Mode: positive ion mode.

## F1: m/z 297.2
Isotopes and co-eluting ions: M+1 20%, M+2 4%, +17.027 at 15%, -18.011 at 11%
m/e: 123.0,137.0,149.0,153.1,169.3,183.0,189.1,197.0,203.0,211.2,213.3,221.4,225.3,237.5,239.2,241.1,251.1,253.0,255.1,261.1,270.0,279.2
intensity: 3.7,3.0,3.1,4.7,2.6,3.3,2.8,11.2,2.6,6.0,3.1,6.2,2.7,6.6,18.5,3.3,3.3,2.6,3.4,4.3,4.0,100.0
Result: Ion formula probably C18H33O3+. The call may need more than this one scan. Retention 86.1 min. Energy setting: 35.

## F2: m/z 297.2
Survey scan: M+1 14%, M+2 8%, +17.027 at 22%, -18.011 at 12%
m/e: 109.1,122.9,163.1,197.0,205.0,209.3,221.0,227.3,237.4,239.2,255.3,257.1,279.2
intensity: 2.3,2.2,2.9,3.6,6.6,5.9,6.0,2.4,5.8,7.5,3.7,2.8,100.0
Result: Ion formula probably C18H33O3+. The call may need more than this one scan. Retention 86.1 min. Energy setting: 35.

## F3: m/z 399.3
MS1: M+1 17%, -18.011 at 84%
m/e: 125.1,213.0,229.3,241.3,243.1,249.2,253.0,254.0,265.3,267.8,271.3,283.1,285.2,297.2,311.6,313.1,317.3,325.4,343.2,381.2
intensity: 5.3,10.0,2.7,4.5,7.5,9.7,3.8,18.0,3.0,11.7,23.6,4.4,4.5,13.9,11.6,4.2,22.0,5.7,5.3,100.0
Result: Ion formula probably C18H40O7P+. The call may need more than this one scan. Retention 85.8 min. Energy setting: 35.

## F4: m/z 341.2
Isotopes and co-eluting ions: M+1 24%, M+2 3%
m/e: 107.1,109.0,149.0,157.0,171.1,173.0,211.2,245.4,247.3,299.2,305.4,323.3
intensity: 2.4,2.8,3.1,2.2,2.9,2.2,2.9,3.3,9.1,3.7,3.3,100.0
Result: Ion formula probably C23H33O2+. The call may need more than this one scan. Retention 85.9 min. Energy setting: 35.

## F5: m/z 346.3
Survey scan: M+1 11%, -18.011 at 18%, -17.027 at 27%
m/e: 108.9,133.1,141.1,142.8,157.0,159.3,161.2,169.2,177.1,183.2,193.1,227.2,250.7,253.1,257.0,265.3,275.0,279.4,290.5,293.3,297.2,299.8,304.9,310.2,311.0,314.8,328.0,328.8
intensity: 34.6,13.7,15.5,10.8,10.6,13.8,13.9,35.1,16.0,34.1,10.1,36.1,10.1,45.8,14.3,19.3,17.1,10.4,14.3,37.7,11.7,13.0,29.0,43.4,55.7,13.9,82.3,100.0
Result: Ion formula probably C18H36NO5+. The call may need more than this one scan. Retention 85.8 min. Energy setting: 35.

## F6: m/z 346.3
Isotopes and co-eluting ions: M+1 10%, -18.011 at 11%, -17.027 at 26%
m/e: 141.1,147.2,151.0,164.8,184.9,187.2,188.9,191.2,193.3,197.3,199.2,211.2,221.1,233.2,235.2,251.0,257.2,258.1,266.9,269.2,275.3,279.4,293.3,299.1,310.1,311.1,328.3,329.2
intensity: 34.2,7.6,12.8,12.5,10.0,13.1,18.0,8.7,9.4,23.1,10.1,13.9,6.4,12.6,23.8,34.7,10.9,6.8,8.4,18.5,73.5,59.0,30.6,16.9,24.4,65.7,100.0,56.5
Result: Ion formula probably C18H36NO5+. The call may need more than this one scan. Retention 85.9 min. Energy setting: 35.

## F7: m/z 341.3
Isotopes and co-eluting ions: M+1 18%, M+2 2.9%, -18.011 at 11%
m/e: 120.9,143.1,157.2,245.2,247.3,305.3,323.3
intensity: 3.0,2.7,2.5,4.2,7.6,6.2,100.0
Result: Ion formula probably C23H33O2+. The call may need more than this one scan. Retention 86.3 min. Energy setting: 35.

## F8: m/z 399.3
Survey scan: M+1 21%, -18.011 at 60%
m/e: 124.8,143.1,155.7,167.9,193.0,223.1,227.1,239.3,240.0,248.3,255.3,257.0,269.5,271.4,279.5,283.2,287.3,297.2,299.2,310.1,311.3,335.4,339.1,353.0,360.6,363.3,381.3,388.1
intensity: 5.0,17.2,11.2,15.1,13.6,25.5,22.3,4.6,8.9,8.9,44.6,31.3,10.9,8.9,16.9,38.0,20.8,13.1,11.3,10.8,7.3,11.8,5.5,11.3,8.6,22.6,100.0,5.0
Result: Ion formula probably C25H35O4+. The call may need more than this one scan. Retention 85.8 min. Energy setting: 35.

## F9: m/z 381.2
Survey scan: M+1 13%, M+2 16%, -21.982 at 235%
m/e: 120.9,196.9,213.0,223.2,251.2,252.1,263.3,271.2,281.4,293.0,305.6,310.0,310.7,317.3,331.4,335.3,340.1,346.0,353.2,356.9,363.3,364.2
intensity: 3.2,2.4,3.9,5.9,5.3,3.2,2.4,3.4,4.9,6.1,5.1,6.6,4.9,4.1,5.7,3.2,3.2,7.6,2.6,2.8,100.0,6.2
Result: Ion formula probably C25H33O3+. The call may need more than this one scan. Retention 86.3 min. Energy setting: 35.

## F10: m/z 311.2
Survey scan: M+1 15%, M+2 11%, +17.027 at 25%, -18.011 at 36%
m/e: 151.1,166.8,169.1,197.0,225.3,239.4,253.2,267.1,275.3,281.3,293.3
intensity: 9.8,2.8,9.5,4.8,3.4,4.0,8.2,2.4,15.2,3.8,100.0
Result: Ion formula probably C18H31O4+. The call may need more than this one scan. Retention 86.0 min. Energy setting: 35.

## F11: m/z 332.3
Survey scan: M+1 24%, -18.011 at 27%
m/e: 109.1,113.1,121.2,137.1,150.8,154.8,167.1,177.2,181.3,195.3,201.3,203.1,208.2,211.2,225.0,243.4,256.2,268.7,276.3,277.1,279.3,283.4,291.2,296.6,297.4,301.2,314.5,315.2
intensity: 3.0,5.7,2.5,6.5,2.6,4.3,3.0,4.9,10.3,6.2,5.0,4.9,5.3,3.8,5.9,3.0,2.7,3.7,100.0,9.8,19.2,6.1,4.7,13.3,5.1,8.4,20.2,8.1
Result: Ion formula probably C18H38NO4+. The call may need more than this one scan. Retention 85.6 min. Energy setting: 35.

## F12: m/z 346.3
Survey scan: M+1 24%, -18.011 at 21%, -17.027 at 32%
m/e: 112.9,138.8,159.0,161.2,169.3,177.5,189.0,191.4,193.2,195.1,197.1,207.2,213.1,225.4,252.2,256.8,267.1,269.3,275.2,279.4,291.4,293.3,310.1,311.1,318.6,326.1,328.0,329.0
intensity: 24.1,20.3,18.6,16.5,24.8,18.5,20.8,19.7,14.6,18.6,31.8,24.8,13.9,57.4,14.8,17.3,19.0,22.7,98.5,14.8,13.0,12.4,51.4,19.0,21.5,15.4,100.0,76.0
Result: Ion formula probably C18H36NO5+. The call may need more than this one scan. Retention 86.3 min. Energy setting: 35.

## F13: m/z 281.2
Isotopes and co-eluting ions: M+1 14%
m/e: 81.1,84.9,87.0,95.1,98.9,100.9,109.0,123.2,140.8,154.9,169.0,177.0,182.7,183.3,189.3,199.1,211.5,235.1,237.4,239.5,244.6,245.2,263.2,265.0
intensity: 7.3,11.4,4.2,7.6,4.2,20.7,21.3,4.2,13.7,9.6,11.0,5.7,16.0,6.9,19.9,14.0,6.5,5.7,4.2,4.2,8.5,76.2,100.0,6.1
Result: Ion formula probably C18H33O2+. The call may need more than this one scan. Retention 85.9 min. Energy setting: 35.

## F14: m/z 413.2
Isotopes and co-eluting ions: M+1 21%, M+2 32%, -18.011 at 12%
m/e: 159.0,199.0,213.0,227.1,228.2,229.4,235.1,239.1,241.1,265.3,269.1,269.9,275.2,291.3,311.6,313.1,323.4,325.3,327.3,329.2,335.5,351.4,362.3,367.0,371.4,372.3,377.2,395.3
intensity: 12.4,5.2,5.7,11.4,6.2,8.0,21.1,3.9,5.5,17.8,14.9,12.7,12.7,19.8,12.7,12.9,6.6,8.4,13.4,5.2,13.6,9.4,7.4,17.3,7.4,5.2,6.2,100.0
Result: Ion formula probably C25H33O5+. The call may need more than this one scan. Retention 85.7 min. Energy setting: 35.

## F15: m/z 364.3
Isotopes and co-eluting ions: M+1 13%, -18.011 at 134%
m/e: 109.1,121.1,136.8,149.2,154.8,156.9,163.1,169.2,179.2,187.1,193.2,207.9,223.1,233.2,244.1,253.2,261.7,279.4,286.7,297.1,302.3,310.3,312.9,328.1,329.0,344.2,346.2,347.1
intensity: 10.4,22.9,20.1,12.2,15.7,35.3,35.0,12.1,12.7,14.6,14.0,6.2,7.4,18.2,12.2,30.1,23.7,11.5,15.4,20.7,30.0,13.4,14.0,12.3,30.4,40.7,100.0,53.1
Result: Ion formula probably C18H38NO6+. The call may need more than this one scan. Retention 86.2 min. Energy setting: 35.

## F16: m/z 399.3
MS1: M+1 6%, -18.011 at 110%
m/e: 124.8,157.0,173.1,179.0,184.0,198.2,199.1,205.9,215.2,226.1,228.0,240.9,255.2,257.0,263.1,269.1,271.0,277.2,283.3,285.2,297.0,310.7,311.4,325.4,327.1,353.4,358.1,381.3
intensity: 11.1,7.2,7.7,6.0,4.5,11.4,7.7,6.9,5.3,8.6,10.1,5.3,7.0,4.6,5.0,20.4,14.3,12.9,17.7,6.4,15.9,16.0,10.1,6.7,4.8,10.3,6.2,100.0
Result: Ion formula probably C25H35O4+. The call may need more than this one scan. Retention 86.2 min. Energy setting: 35.

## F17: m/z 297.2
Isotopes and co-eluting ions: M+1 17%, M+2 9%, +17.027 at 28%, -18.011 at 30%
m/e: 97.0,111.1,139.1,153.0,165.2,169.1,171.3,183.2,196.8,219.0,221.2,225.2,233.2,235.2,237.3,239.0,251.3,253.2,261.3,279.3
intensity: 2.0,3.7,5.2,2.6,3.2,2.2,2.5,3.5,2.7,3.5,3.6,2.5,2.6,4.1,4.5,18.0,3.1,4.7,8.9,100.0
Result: Ion formula probably C18H33O3+. The call may need more than this one scan. Retention 85.7 min. Energy setting: 35.

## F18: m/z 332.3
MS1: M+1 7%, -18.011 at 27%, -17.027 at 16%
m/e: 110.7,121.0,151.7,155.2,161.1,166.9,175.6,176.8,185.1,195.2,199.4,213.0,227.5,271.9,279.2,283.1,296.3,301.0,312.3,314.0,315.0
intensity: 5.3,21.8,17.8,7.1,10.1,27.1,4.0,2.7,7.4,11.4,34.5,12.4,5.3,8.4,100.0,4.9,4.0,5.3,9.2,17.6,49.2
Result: Ion formula probably C18H38NO4+. The call may need more than this one scan. Retention 86.0 min. Energy setting: 35.

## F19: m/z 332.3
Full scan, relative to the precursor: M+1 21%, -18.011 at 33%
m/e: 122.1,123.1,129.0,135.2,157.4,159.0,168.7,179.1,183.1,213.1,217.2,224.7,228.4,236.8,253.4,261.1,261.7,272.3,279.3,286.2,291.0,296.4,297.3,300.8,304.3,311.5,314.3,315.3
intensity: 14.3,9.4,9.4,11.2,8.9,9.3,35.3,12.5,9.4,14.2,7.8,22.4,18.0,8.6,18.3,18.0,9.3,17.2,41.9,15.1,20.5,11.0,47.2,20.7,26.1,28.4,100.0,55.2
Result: Ion formula probably C18H38NO4+. The call may need more than this one scan. Retention 86.4 min. Energy setting: 35.

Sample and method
Mass spectrometer: LTQ-FT (Thermo Fisher Scientific)
This injection: a blank or control run
Study: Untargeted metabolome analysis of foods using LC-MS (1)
